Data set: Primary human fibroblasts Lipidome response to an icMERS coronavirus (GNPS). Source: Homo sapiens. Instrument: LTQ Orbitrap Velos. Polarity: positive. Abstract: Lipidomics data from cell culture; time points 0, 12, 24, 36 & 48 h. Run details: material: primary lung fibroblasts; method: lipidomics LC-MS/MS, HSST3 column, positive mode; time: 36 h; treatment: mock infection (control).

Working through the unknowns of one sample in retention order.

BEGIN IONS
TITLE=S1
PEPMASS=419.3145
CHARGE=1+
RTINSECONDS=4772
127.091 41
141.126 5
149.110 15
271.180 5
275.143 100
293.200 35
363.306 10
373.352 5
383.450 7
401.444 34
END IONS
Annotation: Ion formula probably C26H43O4+. A better scan would help confirm this. Much of the strong signal is not assigned to this ion.

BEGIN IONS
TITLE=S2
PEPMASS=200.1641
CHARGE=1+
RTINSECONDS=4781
97.076 2
98.096 15 C6H12N+ (loss of C5H10O2)
99.080 3
116.107 79 C6H14NO+ (loss of C5H8O)
139.123 35
140.106 10 C8H14NO+ (loss of C3H8O)
140.126 23
158.117 100 C8H16NO2+ (loss of C3H6)
158.152 2
200.164 38 C11H22NO2+ precursor
END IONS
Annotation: C11H22NO2+; most likely C11H21NO2 as [M+H]+. No structure assigned.

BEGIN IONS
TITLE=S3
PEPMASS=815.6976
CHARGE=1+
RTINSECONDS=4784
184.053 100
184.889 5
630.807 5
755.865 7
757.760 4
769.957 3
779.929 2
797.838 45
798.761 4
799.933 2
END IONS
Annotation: Ion formula probably C47H96N2O6P+.

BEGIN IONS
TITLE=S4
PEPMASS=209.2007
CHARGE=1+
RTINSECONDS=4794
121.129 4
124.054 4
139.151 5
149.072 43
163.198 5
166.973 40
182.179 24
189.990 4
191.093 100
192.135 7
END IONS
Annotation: Ion formula C13H25N2+; adduct and structure open. A better scan would help confirm this. Much of the strong signal is not assigned to this ion.

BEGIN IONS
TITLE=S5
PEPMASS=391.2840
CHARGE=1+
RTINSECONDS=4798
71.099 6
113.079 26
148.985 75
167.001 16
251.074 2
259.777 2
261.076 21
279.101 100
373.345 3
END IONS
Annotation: Ion formula C24H39O4+; adduct and structure open. A better scan would help confirm this. Much of the strong signal is not assigned to this ion.

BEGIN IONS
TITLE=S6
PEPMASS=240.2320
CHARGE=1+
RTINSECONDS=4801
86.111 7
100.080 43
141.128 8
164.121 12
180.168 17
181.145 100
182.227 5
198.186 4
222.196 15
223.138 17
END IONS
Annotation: Ion formula probably C15H30NO+.

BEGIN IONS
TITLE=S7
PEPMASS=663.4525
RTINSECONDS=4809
439.203 4 C26H32O4P+
495.264 69 C30H40O4P+ (loss of C12H24)
551.327 100 C34H48O4P+ (loss of C8H16)
607.389 54 C38H56O4P+ (loss of C4H8)
663.453 11 C42H64O4P+ precursor
END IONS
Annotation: [M+H]+ of C42H63O4P; probably Tris(2,4-di-tert-butylphenyl)phosphate, CC(C)(C)c1ccc(OP(=O)(Oc2ccc(C(C)(C)C)cc2C(C)(C)C)Oc2ccc(C(C)(C)C)cc2C(C)(C)C)c(C(C)(C)C)c1 or a near isomer. Likely class: Organic phosphoric acids and derivatives.
Ranked candidates for C42H63O4P [M+H]+: Tris(2,4-di-tert-butylphenyl)phosphate, CC(C)(C)c1ccc(OP(=O)(Oc2ccc(C(C)(C)C)cc2C(C)(C)C)Oc2ccc(C(C)(C)C)cc2C(C)(C)C)c(C(C)(C)C)c1: 0.49 | tris(3,5-ditert-butylphenyl) phosphate, CC(C)(C)c1cc(OP(=O)(Oc2cc(C(C)(C)C)cc(C(C)(C)C)c2)Oc2cc(C(C)(C)C)cc(C(C)(C)C)c2)cc(C(C)(C)C)c1: 0.04 | something else: 0.47

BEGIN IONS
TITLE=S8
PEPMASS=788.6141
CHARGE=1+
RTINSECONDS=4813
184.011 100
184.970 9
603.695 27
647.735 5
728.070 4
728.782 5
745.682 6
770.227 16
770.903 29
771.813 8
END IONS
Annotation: Ion formula probably C44H87NO8P+.

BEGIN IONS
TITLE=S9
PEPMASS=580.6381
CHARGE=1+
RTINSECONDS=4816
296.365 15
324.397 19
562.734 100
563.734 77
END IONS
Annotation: Likely inorganic or metal-containing ion. A better scan would help confirm this.

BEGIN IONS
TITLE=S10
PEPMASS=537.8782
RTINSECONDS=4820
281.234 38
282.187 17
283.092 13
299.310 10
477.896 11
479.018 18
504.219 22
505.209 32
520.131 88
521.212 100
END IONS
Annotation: Likely inorganic or metal-containing ion. A better scan would help confirm this.

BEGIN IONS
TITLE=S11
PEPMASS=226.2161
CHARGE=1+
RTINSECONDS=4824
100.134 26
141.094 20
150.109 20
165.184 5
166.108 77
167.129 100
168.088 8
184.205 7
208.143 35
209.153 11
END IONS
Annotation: Ion formula probably C14H28NO+. Much of the strong signal is not assigned to this ion.

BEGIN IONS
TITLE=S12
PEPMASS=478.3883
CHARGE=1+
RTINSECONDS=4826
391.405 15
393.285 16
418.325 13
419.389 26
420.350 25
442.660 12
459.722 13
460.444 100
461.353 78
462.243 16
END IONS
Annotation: Ion formula probably C29H52NO4+.

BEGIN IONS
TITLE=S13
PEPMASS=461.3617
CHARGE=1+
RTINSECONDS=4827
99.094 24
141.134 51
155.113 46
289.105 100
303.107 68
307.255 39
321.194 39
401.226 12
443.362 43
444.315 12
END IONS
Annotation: Ion formula probably C29H49O4+. A better scan would help confirm this. Much of the strong signal is not assigned to this ion.

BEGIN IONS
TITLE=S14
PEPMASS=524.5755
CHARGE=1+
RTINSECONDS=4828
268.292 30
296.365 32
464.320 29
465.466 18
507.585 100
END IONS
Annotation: Ion formula probably C35H74NO+.

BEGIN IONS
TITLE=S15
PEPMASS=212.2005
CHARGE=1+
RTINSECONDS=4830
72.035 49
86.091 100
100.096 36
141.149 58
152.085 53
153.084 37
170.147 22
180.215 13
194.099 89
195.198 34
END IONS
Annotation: Ion formula probably C13H26NO+. Much of the strong signal is not assigned to this ion.

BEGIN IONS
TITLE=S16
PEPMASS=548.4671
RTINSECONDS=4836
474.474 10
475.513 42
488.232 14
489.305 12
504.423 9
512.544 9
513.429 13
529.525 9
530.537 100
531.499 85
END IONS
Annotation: Ion formula probably C34H62NO4+. A better scan would help confirm this.

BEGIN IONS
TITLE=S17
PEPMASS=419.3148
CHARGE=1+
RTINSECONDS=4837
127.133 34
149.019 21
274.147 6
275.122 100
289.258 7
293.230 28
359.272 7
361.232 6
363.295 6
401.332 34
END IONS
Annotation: Ion formula probably C26H43O4+. A better scan would help confirm this. Much of the strong signal is not assigned to this ion.

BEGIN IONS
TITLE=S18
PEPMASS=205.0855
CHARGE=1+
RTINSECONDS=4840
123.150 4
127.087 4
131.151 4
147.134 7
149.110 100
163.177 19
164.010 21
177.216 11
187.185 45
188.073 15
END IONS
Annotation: Ion formula probably C12H13O3+. A better scan would help confirm this. Much of the strong signal is not assigned to this ion.

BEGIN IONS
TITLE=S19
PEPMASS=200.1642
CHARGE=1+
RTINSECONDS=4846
97.076 4
98.096 14 C6H12N+ (loss of C5H10O2)
99.080 3
116.107 83 C6H14NO+ (loss of C5H8O)
139.123 40
140.106 11 C8H14NO+ (loss of C3H8O)
140.126 25
158.117 100 C8H16NO2+ (loss of C3H6)
158.153 2
200.164 42 C11H22NO2+ precursor
END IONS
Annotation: C11H22NO2+; most likely C11H21NO2 as [M+H]+. No structure assigned.

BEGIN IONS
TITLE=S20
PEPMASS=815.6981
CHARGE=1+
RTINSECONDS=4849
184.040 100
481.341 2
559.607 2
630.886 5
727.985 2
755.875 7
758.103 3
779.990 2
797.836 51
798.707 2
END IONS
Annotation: A weak lead: SM 42:1;O2, C47H95N2O6P, [M+H]+. A better scan would help confirm this.

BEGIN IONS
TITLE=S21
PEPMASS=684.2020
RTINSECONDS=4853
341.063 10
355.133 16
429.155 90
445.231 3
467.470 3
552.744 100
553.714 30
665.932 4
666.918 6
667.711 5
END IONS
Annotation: Likely siloxane background ion. A better scan would help confirm this.

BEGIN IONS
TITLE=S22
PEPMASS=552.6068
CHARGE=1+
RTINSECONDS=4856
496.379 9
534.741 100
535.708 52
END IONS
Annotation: Ion formula probably C37H78NO+.

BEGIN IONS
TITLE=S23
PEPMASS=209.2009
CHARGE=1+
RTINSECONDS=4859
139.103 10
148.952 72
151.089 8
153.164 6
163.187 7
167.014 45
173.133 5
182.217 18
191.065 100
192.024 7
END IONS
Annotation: Ion formula C13H25N2+; adduct and structure open. A better scan would help confirm this. Much of the strong signal is not assigned to this ion.

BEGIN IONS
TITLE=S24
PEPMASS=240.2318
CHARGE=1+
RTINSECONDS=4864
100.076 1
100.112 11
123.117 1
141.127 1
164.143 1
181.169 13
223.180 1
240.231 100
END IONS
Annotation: Ion formula probably C15H30NO+.

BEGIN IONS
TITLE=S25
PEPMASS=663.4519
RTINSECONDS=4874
439.202 4 C26H32O4P+
495.264 69 C30H40O4P+ (loss of C12H24)
551.327 100 C34H48O4P+ (loss of C8H16)
607.389 53 C38H56O4P+ (loss of C4H8)
663.453 10 C42H64O4P+ precursor
END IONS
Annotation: [M+H]+ of C42H63O4P; probably Tris(2,4-di-tert-butylphenyl)phosphate, CC(C)(C)c1ccc(OP(=O)(Oc2ccc(C(C)(C)C)cc2C(C)(C)C)Oc2ccc(C(C)(C)C)cc2C(C)(C)C)c(C(C)(C)C)c1 or a near isomer. Likely class: Organic phosphoric acids and derivatives.
Ranked candidates for C42H63O4P [M+H]+: Tris(2,4-di-tert-butylphenyl)phosphate, CC(C)(C)c1ccc(OP(=O)(Oc2ccc(C(C)(C)C)cc2C(C)(C)C)Oc2ccc(C(C)(C)C)cc2C(C)(C)C)c(C(C)(C)C)c1: 0.49 | tris(3,5-ditert-butylphenyl) phosphate, CC(C)(C)c1cc(OP(=O)(Oc2cc(C(C)(C)C)cc(C(C)(C)C)c2)Oc2cc(C(C)(C)C)cc(C(C)(C)C)c2)cc(C(C)(C)C)c1: 0.04 | something else: 0.47

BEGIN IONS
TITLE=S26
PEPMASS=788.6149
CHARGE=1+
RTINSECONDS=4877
184.015 100 C7H7NO3P+
185.100 5
603.672 27
728.903 7
729.829 5
730.822 5
753.854 4
769.737 8
770.776 24
771.758 10
END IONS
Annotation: Ion formula probably C44H87NO8P+. Likely class: Glycerophospholipids.

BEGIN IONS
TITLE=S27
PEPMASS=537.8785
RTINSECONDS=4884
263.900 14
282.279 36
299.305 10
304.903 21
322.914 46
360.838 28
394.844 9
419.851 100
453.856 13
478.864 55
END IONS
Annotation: Likely inorganic or metal-containing ion.

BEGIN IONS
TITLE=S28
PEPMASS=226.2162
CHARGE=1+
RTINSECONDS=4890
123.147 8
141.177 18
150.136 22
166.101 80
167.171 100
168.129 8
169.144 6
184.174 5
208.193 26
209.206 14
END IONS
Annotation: Ion formula probably C14H28NO+. A better scan would help confirm this. Much of the strong signal is not assigned to this ion.

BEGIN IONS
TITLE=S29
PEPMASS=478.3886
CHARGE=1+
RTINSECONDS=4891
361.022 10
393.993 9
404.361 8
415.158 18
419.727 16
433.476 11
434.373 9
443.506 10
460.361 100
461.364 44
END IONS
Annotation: Ion formula probably C29H52NO4+.

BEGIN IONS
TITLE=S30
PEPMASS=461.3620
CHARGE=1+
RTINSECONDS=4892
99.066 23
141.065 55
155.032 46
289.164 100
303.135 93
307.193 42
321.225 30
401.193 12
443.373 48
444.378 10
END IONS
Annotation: Ion formula probably C29H49O4+. A better scan would help confirm this. Much of the strong signal is not assigned to this ion.

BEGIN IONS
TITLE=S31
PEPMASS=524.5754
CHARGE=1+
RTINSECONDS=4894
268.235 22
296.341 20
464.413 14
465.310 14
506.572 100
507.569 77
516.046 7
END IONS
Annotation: Ion formula probably C35H74NO+.

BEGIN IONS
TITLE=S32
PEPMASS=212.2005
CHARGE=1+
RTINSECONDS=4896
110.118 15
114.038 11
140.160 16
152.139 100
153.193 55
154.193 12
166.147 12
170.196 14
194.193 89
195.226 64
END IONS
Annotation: Ion formula probably C13H26NO+. Much of the strong signal is not assigned to this ion.

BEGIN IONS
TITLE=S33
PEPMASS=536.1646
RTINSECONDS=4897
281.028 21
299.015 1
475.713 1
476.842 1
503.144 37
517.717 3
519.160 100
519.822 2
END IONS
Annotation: Likely siloxane background ion. A better scan would help confirm this.

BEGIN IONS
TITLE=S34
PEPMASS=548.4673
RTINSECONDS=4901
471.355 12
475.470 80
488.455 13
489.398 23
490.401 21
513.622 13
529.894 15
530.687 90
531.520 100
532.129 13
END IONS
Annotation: Ion formula probably C34H62NO4+. A better scan would help confirm this.
